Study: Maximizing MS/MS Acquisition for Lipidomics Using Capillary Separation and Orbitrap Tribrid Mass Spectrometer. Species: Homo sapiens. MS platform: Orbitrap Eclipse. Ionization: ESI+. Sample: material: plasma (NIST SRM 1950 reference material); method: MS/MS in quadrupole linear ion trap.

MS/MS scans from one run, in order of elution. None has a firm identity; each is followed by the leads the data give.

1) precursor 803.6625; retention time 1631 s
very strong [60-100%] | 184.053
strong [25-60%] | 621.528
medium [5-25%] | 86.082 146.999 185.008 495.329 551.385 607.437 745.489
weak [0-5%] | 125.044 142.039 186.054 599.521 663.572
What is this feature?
Ion formula probably C45H92N2O7P+. This scan alone may not settle the call.

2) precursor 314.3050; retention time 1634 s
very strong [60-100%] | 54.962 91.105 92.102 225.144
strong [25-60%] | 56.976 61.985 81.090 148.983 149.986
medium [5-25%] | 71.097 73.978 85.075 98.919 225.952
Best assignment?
Ion formula probably C19H40NO2+. Much of the strong signal is not assigned to this ion.

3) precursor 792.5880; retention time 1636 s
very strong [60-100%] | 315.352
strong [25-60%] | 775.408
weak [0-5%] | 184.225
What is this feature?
Ion formula probably C46H83NO7P+. This scan alone may not settle the call. Much of the strong signal is not assigned to this ion.

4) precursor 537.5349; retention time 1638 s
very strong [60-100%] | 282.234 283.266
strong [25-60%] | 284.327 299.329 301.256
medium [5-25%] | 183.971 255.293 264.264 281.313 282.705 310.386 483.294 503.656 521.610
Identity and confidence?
The ion is C34H69N2O2+. This scan alone may not settle the call. Much of the strong signal is not assigned to this ion.

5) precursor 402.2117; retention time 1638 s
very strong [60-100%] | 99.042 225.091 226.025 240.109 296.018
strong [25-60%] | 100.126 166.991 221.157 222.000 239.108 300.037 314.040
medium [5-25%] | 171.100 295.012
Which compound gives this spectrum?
Likely siloxane background ion. This scan alone may not settle the call.

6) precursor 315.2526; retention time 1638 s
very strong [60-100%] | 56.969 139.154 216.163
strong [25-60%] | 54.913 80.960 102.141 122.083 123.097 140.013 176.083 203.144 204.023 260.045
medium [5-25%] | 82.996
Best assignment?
The ion is C18H35O4+. This scan alone may not settle the call. Much of the strong signal is not assigned to this ion.

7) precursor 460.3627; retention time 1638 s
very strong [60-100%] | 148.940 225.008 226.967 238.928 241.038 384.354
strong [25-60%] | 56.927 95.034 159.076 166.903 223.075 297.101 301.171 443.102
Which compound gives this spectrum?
Unknown.

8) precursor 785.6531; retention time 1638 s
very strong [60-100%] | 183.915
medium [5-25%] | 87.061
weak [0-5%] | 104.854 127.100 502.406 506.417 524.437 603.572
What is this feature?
Ion formula probably C45H90N2O6P+. Much of the strong signal is not assigned to this ion.

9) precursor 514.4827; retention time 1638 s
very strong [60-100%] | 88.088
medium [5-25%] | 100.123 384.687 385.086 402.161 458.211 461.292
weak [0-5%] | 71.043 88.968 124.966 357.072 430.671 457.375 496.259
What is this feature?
Ion formula probably C31H64NO4+.

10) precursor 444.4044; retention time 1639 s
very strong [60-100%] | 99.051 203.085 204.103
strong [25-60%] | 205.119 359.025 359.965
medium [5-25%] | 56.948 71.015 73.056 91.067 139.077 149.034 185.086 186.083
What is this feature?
The ion is C26H54NO4+. This scan alone may not settle the call. Much of the strong signal is not assigned to this ion.

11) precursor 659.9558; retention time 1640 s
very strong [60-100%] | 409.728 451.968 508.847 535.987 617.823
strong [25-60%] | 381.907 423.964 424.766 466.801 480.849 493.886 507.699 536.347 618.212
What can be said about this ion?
Likely inorganic or metal-containing ion.

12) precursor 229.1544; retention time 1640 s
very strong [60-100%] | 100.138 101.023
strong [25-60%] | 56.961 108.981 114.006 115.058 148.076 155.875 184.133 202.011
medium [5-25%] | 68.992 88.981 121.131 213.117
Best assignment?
Ion formula probably C11H21N2O3+. This scan alone may not settle the call. Much of the strong signal is not assigned to this ion.

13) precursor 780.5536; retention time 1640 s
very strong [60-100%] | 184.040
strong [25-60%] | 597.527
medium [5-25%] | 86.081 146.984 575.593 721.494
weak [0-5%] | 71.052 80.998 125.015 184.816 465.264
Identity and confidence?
Ion formula probably C44H79NO8P+. This scan alone may not settle the call.

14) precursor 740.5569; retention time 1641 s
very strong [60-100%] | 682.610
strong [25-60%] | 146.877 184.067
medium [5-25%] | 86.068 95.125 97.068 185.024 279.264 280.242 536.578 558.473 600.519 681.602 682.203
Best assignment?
Ion formula probably C40H80NNaO7P+. This scan alone may not settle the call. Much of the strong signal is not assigned to this ion.

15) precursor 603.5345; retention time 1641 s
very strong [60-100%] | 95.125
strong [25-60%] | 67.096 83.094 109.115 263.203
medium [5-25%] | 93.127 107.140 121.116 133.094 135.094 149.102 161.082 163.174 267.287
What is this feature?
Ion formula probably C39H71O4+. This scan alone may not settle the call.

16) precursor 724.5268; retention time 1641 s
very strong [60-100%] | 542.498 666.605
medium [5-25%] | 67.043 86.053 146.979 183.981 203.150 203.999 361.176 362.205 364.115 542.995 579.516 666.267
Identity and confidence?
The ion is C41H75NO7P+. This scan alone may not settle the call.

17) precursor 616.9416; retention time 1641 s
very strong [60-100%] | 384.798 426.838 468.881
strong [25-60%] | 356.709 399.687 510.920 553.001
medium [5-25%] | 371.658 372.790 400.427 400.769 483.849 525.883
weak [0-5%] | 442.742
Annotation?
Likely inorganic or metal-containing ion.

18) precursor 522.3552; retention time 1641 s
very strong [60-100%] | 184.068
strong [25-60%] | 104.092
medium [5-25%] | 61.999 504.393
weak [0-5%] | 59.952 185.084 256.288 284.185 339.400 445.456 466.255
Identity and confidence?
Ion formula probably C26H53NO7P+.

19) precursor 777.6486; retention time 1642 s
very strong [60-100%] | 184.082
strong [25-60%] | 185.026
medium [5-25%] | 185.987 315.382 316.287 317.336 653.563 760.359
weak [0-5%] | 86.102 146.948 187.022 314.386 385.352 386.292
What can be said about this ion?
Ion formula probably C43H90N2O7P+. This scan alone may not settle the call.

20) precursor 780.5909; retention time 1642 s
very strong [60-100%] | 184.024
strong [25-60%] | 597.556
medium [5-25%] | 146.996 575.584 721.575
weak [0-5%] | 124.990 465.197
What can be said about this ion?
Ion formula probably C45H83NO7P+.

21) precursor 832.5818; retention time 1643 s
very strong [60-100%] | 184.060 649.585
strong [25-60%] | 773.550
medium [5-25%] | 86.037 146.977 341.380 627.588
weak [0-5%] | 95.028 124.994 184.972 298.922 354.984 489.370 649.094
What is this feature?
Ion formula probably C48H83NO8P+. This scan alone may not settle the call.

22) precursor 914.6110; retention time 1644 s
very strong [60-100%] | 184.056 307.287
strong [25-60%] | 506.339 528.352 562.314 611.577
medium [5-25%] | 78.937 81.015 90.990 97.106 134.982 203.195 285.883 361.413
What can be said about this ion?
Not annotated.

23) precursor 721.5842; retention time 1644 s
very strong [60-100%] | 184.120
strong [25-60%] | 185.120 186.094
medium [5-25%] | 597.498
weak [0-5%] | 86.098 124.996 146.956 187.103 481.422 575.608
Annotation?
A weak lead: SM 34:0;O3, C39H81N2O7P, [M+H]+. This scan alone may not settle the call.
Annotated peaks: 597.498: C36H70O4P+ loss of C3H12N2O3

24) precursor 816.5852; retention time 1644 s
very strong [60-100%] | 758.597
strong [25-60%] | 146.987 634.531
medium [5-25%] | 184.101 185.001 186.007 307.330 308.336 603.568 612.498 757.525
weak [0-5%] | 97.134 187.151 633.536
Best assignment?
Ion formula probably C46H84NNaO7P+. This scan alone may not settle the call.

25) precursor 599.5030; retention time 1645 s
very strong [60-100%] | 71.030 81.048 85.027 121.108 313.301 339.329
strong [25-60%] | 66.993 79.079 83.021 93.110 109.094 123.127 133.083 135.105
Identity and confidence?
Ion formula probably C39H67O4+. Another ion of the same compound would help confirm this.

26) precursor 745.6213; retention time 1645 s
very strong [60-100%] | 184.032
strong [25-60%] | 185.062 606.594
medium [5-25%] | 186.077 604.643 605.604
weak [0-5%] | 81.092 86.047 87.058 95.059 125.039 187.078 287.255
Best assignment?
Ion formula probably C42H86N2O6P+. This scan alone may not settle the call.

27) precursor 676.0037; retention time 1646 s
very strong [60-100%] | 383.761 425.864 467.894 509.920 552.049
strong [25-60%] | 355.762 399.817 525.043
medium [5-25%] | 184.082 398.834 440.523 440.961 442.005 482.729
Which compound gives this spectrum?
Likely inorganic or metal-containing ion.

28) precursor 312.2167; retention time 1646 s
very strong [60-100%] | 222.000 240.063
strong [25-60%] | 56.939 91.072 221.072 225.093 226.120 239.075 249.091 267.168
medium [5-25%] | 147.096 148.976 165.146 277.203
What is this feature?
Ion formula probably C17H30NO4+. Much of the strong signal is not assigned to this ion.

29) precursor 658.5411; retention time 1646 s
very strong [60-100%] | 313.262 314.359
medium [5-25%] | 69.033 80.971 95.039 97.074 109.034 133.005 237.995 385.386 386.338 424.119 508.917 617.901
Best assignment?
The ion is C41H72NO5+. Another ion of the same compound would help confirm this. Much of the strong signal is not assigned to this ion.
